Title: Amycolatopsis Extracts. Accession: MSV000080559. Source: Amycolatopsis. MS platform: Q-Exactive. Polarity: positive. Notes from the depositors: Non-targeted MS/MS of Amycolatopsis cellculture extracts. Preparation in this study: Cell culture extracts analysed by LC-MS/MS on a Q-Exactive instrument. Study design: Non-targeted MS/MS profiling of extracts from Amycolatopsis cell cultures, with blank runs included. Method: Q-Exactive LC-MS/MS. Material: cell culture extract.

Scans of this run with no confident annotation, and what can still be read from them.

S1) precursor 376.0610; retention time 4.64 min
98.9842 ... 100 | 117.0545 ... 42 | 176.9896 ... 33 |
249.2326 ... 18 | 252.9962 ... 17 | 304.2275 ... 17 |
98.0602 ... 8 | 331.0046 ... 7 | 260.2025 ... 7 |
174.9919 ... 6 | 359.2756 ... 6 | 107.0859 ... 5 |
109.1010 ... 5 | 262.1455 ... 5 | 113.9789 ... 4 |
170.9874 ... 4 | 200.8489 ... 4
Small ions: 117.0545 C5H9O3+, 107.0859 C8H11+.

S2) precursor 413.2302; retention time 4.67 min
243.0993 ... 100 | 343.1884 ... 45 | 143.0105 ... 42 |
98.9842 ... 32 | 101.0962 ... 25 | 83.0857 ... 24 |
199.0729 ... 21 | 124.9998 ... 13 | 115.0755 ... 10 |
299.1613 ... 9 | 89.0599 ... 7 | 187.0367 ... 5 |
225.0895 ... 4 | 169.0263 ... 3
Ion C18H38O8P+, likely [M+H]+ of C18H37O8P; structure open. Likely class: Organic phosphoric acids and derivatives. Estimated probability 0.88.
Chance of each structure for C18H37O8P [M+H]+: 0.07 bis(2-butoxyethyl) 2-(4-oxobutoxy)ethyl phosphate, CCCCOCCOP(=O)(OCCOCCCC)OCCOCCCC=O; 0.07 CCCCOCCOP(=O)(OCCOCCCC)OCCOCCC(C)=O (in silico); 0.86 other
Peaks: 83.0857 C6H11+; 89.0599 C4H9O2+; 98.9842 H4O4P+; 101.0962 C6H13O+; 115.0755 C6H11O2+; 124.9998 C2H6O4P+; 143.0105 C2H8O5P+; 187.0367 C4H12O6P+; 199.0729 C6H16O5P+; 243.0993 C8H20O6P+; 299.1613 C12H28O6P+; 343.1884 C14H32O7P+

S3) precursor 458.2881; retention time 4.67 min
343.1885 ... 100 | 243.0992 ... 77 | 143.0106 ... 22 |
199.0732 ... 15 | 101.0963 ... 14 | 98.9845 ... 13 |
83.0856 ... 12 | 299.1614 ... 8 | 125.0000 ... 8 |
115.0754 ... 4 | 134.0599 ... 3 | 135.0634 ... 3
Small ions: 101.0963 C6H13O+, 83.0856 C6H11+. Ranked ion formulas (unconfirmed): C20H45NO8P+ 0.36.

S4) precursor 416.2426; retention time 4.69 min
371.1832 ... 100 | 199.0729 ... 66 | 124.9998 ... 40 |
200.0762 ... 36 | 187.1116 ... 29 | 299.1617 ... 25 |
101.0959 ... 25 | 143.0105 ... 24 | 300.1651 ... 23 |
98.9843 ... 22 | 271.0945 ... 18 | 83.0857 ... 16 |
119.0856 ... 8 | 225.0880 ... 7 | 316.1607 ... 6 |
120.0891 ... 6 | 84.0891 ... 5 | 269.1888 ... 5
Best ion formula, uncertain: C24H34NO5+. This scan alone may not settle the call.

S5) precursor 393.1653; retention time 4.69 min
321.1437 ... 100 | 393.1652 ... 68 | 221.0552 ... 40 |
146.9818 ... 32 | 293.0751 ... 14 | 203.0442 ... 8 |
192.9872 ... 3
Ion C15H31NaO8P+, likely [M+Na]+ of C15H31O8P; structure open. Likely class: Organic phosphoric acids and derivatives. Estimated probability 0.89.
Chance of each structure for C15H31O8P [M+Na]+: 0.28 2-[bis(2-butoxyethoxy)phosphoryloxy]ethyl formate, CCCCOCCOP(=O)(OCCOC=O)OCCOCCCC; 0.13 CCCCOCCOP(=O)(OCCOCCCC)OCCC(=O)O (in silico); 0.59 other
Peaks: 146.9818 C2H5NaO4P+; 203.0442 C6H13NaO4P+; 221.0552 C6H15NaO5P+; 293.0751 C9H19NaO7P+; 321.1437 C12H27NaO6P+; 393.1652 precursor

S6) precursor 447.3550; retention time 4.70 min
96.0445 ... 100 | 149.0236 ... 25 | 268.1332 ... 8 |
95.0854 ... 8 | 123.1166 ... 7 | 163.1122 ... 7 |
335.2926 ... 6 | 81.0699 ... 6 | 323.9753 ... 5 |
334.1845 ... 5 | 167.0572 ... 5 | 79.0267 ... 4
Small ions: 163.1122 C11H15O+, 123.1166 C9H15+, 95.0854 C7H11+, 81.0699 C6H9+.

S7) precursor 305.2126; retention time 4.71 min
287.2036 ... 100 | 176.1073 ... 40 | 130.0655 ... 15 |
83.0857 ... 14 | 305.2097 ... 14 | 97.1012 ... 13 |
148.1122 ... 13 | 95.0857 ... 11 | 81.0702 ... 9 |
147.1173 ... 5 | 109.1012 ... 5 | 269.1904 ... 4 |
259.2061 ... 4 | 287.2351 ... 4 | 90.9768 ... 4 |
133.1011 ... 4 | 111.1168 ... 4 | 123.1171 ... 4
Best ion formula, uncertain: C19H29O3+. This scan alone may not settle the call.

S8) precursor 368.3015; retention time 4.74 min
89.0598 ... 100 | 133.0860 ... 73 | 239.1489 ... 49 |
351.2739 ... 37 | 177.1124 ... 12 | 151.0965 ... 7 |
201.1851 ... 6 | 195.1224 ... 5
Likely 3,6,9,12,15-Pentaoxatricosan-1-ol, CCCCCCCCOCCOCCOCCOCCOCCO (C18H38O6, [M+NH4]+). Estimated probability 0.71.
Chance of each structure for C18H38O6 [M+NH4]+: 0.71 3,6,9,12,15-Pentaoxatricosan-1-ol, CCCCCCCCOCCOCCOCCOCCOCCO; 0.29 other
Peaks: 89.0598 C4H9O2+; 133.0860 C6H13O3+; 151.0965 C6H15O4+; 177.1124 C8H17O4+; 195.1224 C8H19O5+; 201.1851 C12H25O2+; 239.1489 C10H23O6+; 351.2739 C18H39O6+

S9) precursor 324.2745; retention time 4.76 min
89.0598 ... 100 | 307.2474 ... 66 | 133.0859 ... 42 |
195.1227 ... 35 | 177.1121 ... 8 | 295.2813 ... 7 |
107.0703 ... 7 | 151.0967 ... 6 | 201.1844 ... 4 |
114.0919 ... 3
Likely CCCCCCCCOCCOCCOCCOCCO (C16H34O5, [M+NH4]+). Likely class: Organooxygen compounds. Estimated probability 0.71.
Chance of each structure for C16H34O5 [M+NH4]+: 0.71 CCCCCCCCOCCOCCOCCOCCO; 0.29 other
Peaks: 89.0598 C4H9O2+; 107.0703 C4H11O3+; 133.0859 C6H13O3+; 151.0967 C6H15O4+; 177.1121 C8H17O4+; 195.1227 C8H19O5+; 307.2474 C16H35O5+

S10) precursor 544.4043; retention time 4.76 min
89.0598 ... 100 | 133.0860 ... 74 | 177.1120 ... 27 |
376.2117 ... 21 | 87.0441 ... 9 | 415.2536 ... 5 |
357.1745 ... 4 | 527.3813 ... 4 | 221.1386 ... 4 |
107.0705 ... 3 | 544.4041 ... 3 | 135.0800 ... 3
Tentatively CCCCCCCCOCCOCCOCCOCCOCCOCCOCCOCCOCCO (C26H54O10, [M+NH4]+). Likely class: Organooxygen compounds. Estimated probability 0.64.
Chance of each structure for C26H54O10 [M+NH4]+: 0.64 CCCCCCCCOCCOCCOCCOCCOCCOCCOCCOCCOCCO; 0.04 CCCCC(CC)COCCOCCOCCOCCOCCOCCOCCOCCOCCO; 0.32 other
Peaks: 87.0441 C4H7O2+; 89.0598 C4H9O2+; 133.0860 C6H13O3+; 177.1120 C8H17O4+; 415.2536 C18H39O10+; 544.4041 precursor

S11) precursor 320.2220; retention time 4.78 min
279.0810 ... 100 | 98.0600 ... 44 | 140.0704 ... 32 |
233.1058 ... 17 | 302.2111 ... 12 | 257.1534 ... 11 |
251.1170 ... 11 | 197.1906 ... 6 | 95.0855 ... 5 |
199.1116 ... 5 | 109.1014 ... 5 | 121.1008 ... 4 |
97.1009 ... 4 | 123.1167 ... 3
Ion C19H30NO3+, likely [M+H]+ of C19H29NO3; structure open.

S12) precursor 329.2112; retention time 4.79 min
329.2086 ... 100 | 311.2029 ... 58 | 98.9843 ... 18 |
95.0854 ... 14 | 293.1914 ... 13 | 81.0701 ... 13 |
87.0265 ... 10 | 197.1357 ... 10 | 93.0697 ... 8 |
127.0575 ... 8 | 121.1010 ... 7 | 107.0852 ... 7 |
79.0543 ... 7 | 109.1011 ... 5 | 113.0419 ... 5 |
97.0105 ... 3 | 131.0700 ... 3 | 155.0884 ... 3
Precursor loses 2 H2O to 293.1914. Small ions: 121.1010 C9H13+, 109.1011 C8H13+, 107.0852 C8H11+, 95.0854 C7H11+, 93.0697 C7H9+, 81.0701 C6H9+, 79.0543 C6H7+.

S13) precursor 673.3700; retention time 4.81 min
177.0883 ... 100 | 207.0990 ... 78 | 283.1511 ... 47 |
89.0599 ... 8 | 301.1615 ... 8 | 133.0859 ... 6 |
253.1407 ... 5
Small ions: 89.0599 C4H9O2+. Ranked ion formulas (unconfirmed): C39H54NaO8+ 0.09.

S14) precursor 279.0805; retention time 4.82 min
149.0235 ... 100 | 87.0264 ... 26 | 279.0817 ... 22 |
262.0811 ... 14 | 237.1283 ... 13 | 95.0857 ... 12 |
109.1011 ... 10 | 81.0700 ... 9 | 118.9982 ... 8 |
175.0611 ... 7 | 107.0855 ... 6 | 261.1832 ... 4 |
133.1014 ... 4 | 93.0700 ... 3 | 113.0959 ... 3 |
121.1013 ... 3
Best ion formula, uncertain: C16H16NaOS+. Another ion of the same compound would help confirm this. Much of the strong signal is not assigned to this ion.

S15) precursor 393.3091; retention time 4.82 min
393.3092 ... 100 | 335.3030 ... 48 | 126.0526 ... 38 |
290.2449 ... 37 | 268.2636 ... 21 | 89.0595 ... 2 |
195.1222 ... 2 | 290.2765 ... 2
Likely Myristamidopropyl betaine, CCCCCCCCCCCCCC(=O)NCCC[N+](C)(C)CC(=O)[O-] or a close isomer (C21H42N2O3, [M+Na]+). Estimated probability 0.74.
Chance of each structure for C21H42N2O3 [M+Na]+: 0.74 Myristamidopropyl betaine, CCCCCCCCCCCCCC(=O)NCCC[N+](C)(C)CC(=O)[O-]; 0.26 other
Peaks: 126.0526 C4H9NNaO2+; 268.2636 C17H34NO+; 290.2449 C17H33NNaO+; 335.3030 C19H40N2NaO+; 393.3092 precursor

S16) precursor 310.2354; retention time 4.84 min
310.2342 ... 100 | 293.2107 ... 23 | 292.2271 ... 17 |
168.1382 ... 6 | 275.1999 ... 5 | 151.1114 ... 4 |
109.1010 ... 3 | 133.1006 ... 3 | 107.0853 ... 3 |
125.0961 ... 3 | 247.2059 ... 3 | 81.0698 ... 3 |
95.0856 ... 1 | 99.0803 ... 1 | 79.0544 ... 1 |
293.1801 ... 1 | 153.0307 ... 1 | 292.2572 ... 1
Small ions: 133.1006 C10H13+, 109.1010 C8H13+, 107.0853 C8H11+, 95.0856 C7H11+, 81.0698 C6H9+, 79.0544 C6H7+.

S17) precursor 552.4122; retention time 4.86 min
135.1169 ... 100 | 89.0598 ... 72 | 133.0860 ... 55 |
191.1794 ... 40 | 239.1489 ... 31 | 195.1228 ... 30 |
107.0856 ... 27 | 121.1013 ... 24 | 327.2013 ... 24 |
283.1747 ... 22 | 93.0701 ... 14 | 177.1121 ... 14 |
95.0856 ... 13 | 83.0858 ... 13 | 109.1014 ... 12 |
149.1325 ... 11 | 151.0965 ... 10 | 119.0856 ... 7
Best ion formula, uncertain: C28H58NO9+. Estimated probability 0.64.
Peaks: 83.0858 C6H11+; 89.0598 C4H9O2+; 93.0701 C7H9+; 95.0856 C7H11+; 107.0856 C8H11+; 109.1014 C8H13+; 119.0856 C9H11+; 121.1013 C9H13+; 133.0860 C6H13O3+; 135.1169 C10H15+; 149.1325 C11H17+; 151.0965 C6H15O4+; 177.1121 C8H17O4+; 191.1794 C14H23+; 195.1228 C8H19O5+; 239.1489 C10H23O6+; 283.1747 C12H27O7+; 327.2013 C14H31O8+

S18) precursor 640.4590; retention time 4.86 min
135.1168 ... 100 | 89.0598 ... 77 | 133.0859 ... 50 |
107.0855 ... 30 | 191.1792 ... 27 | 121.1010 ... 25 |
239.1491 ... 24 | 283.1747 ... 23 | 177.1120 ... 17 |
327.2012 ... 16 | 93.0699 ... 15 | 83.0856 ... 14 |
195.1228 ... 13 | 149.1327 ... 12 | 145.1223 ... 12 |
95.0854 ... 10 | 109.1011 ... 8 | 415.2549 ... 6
Small ions: 149.1327 C11H17+, 135.1168 C10H15+, 121.1010 C9H13+, 109.1011 C8H13+, 107.0855 C8H11+, 95.0854 C7H11+, 93.0699 C7H9+, 89.0598 C4H9O2+, 83.0856 C6H11+.

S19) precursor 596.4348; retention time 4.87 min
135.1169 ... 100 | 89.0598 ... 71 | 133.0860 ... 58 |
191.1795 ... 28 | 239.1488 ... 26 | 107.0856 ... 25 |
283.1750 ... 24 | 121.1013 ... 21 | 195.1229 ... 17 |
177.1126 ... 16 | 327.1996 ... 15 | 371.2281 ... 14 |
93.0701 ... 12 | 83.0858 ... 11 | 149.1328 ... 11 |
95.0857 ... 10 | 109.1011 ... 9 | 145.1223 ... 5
Best ion formula, uncertain: C30H62NO10+. Estimated probability 0.52.
Peaks: 83.0858 C6H11+; 89.0598 C4H9O2+; 93.0701 C7H9+; 95.0857 C7H11+; 107.0856 C8H11+; 109.1011 C8H13+; 121.1013 C9H13+; 133.0860 C6H13O3+; 135.1169 C10H15+; 145.1223 C8H17O2+; 149.1328 C11H17+; 177.1126 C8H17O4+; 191.1795 C14H23+; 195.1229 C8H19O5+; 239.1488 C10H23O6+; 283.1750 C12H27O7+; 327.1996 C14H31O8+; 371.2281 C16H35O9+

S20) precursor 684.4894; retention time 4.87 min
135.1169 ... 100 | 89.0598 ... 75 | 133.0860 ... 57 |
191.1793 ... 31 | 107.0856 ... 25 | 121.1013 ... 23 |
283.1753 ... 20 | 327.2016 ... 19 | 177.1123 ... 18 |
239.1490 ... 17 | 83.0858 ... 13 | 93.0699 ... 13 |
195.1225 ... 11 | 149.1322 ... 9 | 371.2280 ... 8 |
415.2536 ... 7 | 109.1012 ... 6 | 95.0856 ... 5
Best ion formula, uncertain: C34H70NO12+. Estimated probability 0.70.
Chance of each structure for C34H66O12 [M+NH4]+: 0.38 CC(C)CC(C)(C#CC(C)(CC(C)C)OCCOCCOCCOCCOCCO)OCCOCCOCCOCCOCCO; 0.62 other
Peaks: 83.0858 C6H11+; 89.0598 C4H9O2+; 93.0699 C7H9+; 95.0856 C7H11+; 107.0856 C8H11+; 109.1012 C8H13+; 121.1013 C9H13+; 133.0860 C6H13O3+; 135.1169 C10H15+; 149.1322 C11H17+; 177.1123 C8H17O4+; 191.1793 C14H23+; 195.1225 C8H19O5+; 239.1490 C10H23O6+; 283.1753 C12H27O7+; 327.2016 C14H31O8+; 371.2280 C16H35O9+; 415.2536 C18H39O10+

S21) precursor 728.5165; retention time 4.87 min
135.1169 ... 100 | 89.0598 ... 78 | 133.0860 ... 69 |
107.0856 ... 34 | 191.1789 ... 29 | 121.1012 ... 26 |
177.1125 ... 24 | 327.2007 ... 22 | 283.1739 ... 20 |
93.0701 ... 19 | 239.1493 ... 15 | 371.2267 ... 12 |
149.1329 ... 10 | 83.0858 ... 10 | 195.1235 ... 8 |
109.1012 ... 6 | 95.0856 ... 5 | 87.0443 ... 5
Best ion formula, uncertain: C36H74NO13+. Another ion of the same compound would help confirm this. Estimated probability 0.61.
Peaks: 83.0858 C6H11+; 87.0443 C4H7O2+; 89.0598 C4H9O2+; 93.0701 C7H9+; 95.0856 C7H11+; 107.0856 C8H11+; 109.1012 C8H13+; 121.1012 C9H13+; 133.0860 C6H13O3+; 135.1169 C10H15+; 149.1329 C11H17+; 177.1125 C8H17O4+; 191.1789 C14H23+; 195.1235 C8H19O5+; 239.1493 C10H23O6+; 283.1739 C12H27O7+; 327.2007 C14H31O8+; 371.2267 C16H35O9+

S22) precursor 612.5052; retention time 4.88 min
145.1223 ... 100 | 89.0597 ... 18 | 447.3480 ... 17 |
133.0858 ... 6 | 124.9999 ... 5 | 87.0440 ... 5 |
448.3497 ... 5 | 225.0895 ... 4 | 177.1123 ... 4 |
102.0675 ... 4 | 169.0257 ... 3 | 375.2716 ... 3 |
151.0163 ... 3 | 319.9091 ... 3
Ion C32H70NO9+, likely [M+NH4]+ of C32H66O9; structure open. Estimated probability 0.85.
Chance of each structure for C32H66O9 [M+NH4]+: 0.44 CCCCCCCCCCCCOCCOCCOCCOCCOCCOCCOCCOCCOCCCC; 0.08 CCCCCCCCCCCCCCCCOCCOCCOCCOCCOCCOCCOCCOCCO; 0.48 other
Peaks: 87.0440 C4H7O2+; 145.1223 C8H17O2+

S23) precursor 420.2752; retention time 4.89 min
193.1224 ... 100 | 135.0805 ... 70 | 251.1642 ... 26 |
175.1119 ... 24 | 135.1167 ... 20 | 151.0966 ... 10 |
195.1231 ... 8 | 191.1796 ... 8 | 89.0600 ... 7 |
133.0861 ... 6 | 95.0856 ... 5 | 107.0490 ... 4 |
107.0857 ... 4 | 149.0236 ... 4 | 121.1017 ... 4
[M+NH4]+ of C24H34O5; a weak lead is CC(O)COc1ccc(C(C)(C)c2ccc(OCC(C)OCC(C)O)cc2)cc1 or something close to it. Estimated probability 0.52.
Chance of each structure for C24H34O5 [M+NH4]+: 0.42 CC(O)COc1ccc(C(C)(C)c2ccc(OCC(C)OCC(C)O)cc2)cc1; 0.58 other
Peaks: 95.0856 C7H11+; 107.0490 C7H7O+; 107.0857 C8H11+; 135.0805 C9H11O+; 135.1167 C10H15+; 149.0236 C8H5O3+; 151.0966 C6H15O4+; 175.1119 C12H15O+; 191.1796 C14H23+; 193.1224 C12H17O2+; 195.1231 C8H19O5+; 251.1642 C15H23O3+

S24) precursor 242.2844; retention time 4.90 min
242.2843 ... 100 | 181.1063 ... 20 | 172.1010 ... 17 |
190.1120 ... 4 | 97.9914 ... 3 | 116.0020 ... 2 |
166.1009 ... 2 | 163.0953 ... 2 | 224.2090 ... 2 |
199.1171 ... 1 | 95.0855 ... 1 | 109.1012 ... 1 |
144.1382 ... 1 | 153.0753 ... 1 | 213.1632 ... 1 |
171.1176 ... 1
The ion is C16H36N+.

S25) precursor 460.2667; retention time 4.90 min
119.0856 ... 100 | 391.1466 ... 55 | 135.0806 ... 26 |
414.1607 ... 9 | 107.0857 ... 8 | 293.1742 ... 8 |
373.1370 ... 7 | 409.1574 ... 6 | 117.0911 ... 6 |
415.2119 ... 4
Small ions: 119.0856 C9H11+, 107.0857 C8H11+.
